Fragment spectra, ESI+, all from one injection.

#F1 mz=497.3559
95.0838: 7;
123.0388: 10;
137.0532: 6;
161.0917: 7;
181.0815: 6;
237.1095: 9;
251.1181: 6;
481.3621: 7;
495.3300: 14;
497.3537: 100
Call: No confident match or formula. Elutes at 7.8 min.

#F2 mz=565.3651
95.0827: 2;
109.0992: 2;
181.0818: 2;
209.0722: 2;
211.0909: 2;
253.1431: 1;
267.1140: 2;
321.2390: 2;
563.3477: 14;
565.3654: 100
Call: Best ion formula, uncertain: C30H54NaO8+. Another ion of the same compound would help confirm this. Elutes at 7.8 min.

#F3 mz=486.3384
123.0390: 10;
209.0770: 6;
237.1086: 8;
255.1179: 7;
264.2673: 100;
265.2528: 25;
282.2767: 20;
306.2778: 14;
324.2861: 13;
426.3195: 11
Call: Precursor loses C2H4O2 to 426.3195, C6H10O5 to 324.2861, C6H12O6 to 306.2778. Elutes at 8.3 min.

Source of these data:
Source: Mus musculus
Instrument: maXis
Preparation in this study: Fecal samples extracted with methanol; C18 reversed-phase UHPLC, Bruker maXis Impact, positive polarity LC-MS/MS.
Extract: methanol
Method: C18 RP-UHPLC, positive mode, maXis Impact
Material: feces
Data set: SEED Mouse Fecal
MassIVE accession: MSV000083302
